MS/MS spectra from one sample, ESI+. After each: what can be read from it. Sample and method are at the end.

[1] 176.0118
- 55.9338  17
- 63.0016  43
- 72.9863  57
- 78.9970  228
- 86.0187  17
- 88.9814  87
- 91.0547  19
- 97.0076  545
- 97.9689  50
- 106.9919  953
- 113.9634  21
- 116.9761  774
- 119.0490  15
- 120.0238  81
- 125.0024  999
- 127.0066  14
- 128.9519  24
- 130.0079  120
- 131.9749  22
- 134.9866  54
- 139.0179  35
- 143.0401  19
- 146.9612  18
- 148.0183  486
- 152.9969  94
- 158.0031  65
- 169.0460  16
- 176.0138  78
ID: Probably not a sample metabolite as such: calcium adduct ion, CaC8H8O2+. RT = 0.5 min

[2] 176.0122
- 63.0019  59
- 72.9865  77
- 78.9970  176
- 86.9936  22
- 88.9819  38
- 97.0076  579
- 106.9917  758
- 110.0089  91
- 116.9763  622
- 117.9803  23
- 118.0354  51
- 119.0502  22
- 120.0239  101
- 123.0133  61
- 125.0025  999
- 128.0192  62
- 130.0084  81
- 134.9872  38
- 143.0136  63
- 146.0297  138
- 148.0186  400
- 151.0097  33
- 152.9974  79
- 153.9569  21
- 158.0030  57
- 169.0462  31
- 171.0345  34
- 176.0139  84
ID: Probably not a sample metabolite as such: calcium adduct ion, CaC8H8O2+. RT = 2.0 min

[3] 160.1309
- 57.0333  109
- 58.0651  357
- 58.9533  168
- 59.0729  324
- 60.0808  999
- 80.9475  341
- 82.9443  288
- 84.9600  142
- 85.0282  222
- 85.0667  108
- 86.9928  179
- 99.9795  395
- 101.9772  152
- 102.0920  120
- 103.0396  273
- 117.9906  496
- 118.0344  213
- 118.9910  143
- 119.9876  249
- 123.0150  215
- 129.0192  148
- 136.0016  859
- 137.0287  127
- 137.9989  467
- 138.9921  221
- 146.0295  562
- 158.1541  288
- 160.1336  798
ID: Tentative composition C8H18NO2+. A better scan would help confirm this. Some main peaks are unassigned, so the spectrum may be mixed. RT = 1.1 min

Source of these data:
Organism: Taonia atomaria
MS platform: LCMS q-TOF
Study design: Surface metabolome of the brown alga Taonia atomaria was compared between basal, median and apical thallus parts sampled at two sites. Surface extracts were made by a 5 s methanol dip and analysed by LC-QToF MS in positive mode.
Extract: methanol surface dip (5 s)
Material: thallus surface
Data set: Taonia atomaria intrathallE project LCMS pos
Repository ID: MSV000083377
